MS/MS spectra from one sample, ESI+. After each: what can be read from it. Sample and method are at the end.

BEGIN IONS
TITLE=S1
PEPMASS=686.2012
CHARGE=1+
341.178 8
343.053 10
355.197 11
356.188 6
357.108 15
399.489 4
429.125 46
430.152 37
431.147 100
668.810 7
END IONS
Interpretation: Reads as siloxane background ion. This scan alone may not settle the call. RT 3749 s.

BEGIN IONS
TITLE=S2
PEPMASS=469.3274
212.237 1
296.331 1
329.173 5 C18H26NaO4+
469.329 100 precursor
END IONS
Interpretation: Ion formula probably C28H46NaO4+. RT 3749 s.
Possible structures for C28H46O4 [M+Na]+ (probability): 0.08 bis(2-propylheptyl) benzene-1,2-dicarboxylate, CCCCCC(CCC)COC(=O)c1ccccc1C(=O)OCC(CCC)CCCCC | 0.07 Didecyl phthalate, CCCCCCCCCCOC(=O)c1ccccc1C(=O)OCCCCCCCCCC | 0.06 bis(5-methyl-2-propan-2-ylhexyl) benzene-1,2-dicarboxylate, CC(C)CCC(COC(=O)c1ccccc1C(=O)OCC(CCC(C)C)C(C)C)C(C)C | 0.79 none of these

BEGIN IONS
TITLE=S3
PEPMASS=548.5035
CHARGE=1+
107.049 100 C7H7O+
149.060 70 C9H9O2+
163.112 13 C11H15O+
167.070 11 C9H11O3+
205.123 4
219.173 3
419.352 4 C27H47O3+
508.322 2
END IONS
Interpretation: Likely Irganox 1076, CCCCCCCCCCCCCCCCCCOC(=O)CCc1cc(C(C)(C)C)c(O)c(C(C)(C)C)c1 or a close isomer (C35H62O3, [M+NH4]+). RT 3732 s.
Possible structures for C35H62O3 [M+NH4]+ (probability): 0.81 Irganox 1076, CCCCCCCCCCCCCCCCCCOC(=O)CCc1cc(C(C)(C)C)c(O)c(C(C)(C)C)c1 | 0.19 none of these

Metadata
Species: Homo sapiens
MS platform: LTQ Orbitrap Velos
Method: lipidomics, positive mode
Material: Calu-3 2B4 cells
Time: 3 hours
Treatment: MERS-CoV expressing RFP infection
Title: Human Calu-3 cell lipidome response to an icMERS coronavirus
